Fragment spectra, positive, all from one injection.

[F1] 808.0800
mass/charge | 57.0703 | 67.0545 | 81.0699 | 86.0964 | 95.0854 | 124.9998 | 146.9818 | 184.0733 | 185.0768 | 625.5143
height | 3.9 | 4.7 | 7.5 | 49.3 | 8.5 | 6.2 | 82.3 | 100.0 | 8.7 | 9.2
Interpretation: Fragments with one fitting formula: 95.0854 C7H11+, 86.0964 C5H12N+, 81.0699 C6H9+. tR 391 s.

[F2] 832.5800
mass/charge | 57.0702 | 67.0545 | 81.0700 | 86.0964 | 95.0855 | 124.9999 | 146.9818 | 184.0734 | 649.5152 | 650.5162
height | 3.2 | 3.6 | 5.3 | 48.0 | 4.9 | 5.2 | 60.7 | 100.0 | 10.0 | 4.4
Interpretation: Tentative composition C46H84NNaO8P+. tR 452 s.
Annotated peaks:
- 81.0700 C6H9+
- 86.0964 C5H12N+
- 95.0855 C7H11+
- 146.9818 C2H5NaO4P+

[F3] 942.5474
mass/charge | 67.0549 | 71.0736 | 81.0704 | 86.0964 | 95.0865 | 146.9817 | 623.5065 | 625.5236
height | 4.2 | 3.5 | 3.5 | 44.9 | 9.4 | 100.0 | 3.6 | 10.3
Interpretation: Fragments with one fitting formula: 95.0865 C7H11+, 86.0964 C5H12N+. Possible markers: 86.0964 (leucine or isoleucine immonium). tR 430 s.

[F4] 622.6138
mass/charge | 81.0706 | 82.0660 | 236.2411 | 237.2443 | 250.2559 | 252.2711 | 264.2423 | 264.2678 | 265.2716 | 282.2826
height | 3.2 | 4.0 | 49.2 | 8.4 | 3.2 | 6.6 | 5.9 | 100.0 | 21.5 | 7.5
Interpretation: Tentative composition C40H80NO3+. The call may need more than this one scan. tR 397 s.
Annotated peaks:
- 264.2678 C18H34N+

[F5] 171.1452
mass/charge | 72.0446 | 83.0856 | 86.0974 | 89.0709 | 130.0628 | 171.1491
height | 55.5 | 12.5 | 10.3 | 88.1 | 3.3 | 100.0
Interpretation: No annotation. tR 450 s.

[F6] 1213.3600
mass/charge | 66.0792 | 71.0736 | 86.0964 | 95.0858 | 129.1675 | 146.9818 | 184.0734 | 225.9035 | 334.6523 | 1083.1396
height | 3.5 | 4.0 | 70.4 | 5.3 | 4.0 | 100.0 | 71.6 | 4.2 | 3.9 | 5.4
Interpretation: Fragments with one fitting formula: 95.0858 C7H11+, 86.0964 C5H12N+. tR 372 s.

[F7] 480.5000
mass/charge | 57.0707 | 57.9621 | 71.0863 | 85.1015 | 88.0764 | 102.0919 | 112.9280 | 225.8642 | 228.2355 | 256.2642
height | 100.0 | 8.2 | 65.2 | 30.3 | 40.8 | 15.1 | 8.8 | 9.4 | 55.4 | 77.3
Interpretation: Fragments with one fitting formula: 102.0919 C5H12NO+, 88.0764 C4H10NO+, 85.1015 C6H13+, 71.0863 C5H11+, 57.0707 C4H9+. tR 414 s.

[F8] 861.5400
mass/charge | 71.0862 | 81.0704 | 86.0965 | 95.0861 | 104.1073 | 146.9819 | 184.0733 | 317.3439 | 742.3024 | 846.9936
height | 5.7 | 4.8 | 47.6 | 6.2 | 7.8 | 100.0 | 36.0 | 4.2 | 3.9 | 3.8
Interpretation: Fragments with one fitting formula: 104.1073 C5H14NO+, 95.0861 C7H11+, 86.0965 C5H12N+, 71.0862 C5H11+. tR 448 s.

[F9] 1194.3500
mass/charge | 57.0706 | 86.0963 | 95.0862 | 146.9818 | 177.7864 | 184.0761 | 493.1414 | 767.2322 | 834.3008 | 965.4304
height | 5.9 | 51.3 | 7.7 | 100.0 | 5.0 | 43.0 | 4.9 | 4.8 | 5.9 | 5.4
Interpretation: Fragments with one fitting formula: 95.0862 C7H11+, 86.0963 C5H12N+, 57.0706 C4H9+. tR 428 s.

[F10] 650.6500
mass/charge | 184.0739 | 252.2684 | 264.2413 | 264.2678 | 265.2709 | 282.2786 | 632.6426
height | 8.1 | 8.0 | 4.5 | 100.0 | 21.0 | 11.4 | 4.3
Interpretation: Tentatively the lipid Cer 42:1;O2 (C42H83NO3, [M+H]+). tR 444 s.
Annotated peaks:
- 252.2684 C17H34N+
- 264.2678 C18H34N+
- 282.2786 C18H36NO+

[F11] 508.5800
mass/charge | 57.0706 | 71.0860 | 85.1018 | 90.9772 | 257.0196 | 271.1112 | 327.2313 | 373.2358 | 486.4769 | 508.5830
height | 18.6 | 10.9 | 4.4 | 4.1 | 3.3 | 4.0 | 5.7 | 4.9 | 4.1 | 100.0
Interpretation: Tentative composition C35H74N+. A better scan would help confirm this. tR 456 s.

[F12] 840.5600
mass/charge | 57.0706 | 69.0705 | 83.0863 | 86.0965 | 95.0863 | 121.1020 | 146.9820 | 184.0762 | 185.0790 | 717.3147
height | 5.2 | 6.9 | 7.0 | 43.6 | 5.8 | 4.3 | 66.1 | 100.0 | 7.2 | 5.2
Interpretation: Fragments with one fitting formula: 95.0863 C7H11+, 86.0965 C5H12N+, 83.0863 C6H11+, 69.0705 C5H9+, 57.0706 C4H9+. tR 375 s.

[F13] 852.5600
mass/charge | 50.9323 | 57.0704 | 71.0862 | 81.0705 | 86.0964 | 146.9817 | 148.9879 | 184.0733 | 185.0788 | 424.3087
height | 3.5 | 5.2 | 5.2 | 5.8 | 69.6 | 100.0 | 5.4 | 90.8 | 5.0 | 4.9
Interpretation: Fragments with one fitting formula: 86.0964 C5H12N+, 81.0705 C6H9+, 71.0862 C5H11+, 57.0704 C4H9+. tR 422 s.

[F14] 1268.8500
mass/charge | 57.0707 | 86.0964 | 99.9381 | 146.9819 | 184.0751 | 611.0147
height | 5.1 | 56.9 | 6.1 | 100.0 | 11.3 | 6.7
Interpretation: Fragments with one fitting formula: 86.0964 C5H12N+, 57.0707 C4H9+. tR 447 s.

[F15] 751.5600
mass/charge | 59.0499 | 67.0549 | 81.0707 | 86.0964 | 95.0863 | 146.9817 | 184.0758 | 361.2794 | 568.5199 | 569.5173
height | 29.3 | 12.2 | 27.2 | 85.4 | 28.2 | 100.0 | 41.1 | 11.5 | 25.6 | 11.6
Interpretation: Fragments with one fitting formula: 95.0863 C7H11+, 86.0964 C5H12N+, 81.0707 C6H9+, 67.0549 C5H7+, 59.0499 C3H7O+. tR 364 s.

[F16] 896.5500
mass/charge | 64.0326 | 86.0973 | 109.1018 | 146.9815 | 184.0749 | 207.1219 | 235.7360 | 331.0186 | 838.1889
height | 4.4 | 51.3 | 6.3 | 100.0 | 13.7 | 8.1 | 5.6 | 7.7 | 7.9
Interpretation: Fragments with one fitting formula: 109.1018 C8H13+, 86.0973 C5H12N+. tR 394 s.

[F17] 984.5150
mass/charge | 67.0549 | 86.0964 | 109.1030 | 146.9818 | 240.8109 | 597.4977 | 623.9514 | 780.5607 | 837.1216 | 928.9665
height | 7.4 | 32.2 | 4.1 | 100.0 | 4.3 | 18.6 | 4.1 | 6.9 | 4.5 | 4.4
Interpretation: Fragments with one fitting formula: 86.0964 C5H12N+, 67.0549 C5H7+. Possible markers: 86.0964 (leucine or isoleucine immonium). tR 403 s.

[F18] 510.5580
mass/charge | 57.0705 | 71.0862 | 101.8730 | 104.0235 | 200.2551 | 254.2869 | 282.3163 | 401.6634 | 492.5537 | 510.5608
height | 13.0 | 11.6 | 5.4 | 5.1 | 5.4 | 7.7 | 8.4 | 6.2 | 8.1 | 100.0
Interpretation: Tentative composition C34H72NO+. A better scan would help confirm this. tR 417 s.

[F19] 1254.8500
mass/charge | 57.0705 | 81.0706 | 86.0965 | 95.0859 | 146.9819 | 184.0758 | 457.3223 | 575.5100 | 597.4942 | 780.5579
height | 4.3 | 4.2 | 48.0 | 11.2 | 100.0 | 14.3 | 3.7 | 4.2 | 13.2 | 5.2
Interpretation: Fragments with one fitting formula: 95.0859 C7H11+, 86.0965 C5H12N+. tR 384 s.

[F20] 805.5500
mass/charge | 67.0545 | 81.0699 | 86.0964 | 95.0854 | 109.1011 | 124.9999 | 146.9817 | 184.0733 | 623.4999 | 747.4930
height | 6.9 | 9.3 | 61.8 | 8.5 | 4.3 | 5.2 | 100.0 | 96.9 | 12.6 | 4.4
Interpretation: Fragments with one fitting formula: 95.0854 C7H11+, 86.0964 C5H12N+, 81.0699 C6H9+, 67.0545 C5H7+. tR 413 s.

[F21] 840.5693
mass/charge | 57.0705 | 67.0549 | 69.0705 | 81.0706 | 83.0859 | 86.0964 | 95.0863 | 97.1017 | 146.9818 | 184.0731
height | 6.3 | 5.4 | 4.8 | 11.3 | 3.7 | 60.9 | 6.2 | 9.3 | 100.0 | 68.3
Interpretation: Fragments with one fitting formula: 97.1017 C7H13+, 95.0863 C7H11+, 86.0964 C5H12N+, 81.0706 C6H9+, 67.0549 C5H7+, 57.0705 C4H9+. tR 408 s.

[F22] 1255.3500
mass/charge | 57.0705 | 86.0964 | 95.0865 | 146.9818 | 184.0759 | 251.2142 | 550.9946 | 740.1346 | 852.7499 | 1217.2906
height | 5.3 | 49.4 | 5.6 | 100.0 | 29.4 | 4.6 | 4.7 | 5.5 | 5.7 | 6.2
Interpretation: Fragments with one fitting formula: 95.0865 C7H11+, 86.0964 C5H12N+, 57.0705 C4H9+. tR 446 s.

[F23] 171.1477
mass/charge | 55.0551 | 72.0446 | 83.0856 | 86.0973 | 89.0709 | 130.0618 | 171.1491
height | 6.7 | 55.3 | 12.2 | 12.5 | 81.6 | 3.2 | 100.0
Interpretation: C9H19N2O+; most likely C9H18N2O as [M+H]+. No structure assigned. tR 368 s.
Annotated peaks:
- 55.0551 C4H7+
- 72.0446 C3H6NO+ loss of C6H13N
- 83.0856 C6H11+ loss of C3H8N2O
- 86.0973 C5H12N+ loss of C4H7NO
- 89.0709 C3H9N2O+ loss of C6H10
- 171.1491 C9H19N2O+ (precursor)
Chance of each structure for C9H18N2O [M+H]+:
- 0.28 3-Cyclohexyl-1,1-dimethylurea, CN(C)C(=O)NC1CCCCC1
- 0.72 none of these

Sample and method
Organism: Homo sapiens
Instrument: Q Exactive
Preparation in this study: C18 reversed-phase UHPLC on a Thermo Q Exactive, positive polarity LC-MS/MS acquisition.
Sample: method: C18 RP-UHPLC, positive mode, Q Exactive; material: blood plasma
Project: ONR HumanStudy
Tags: Sleep
MassIVE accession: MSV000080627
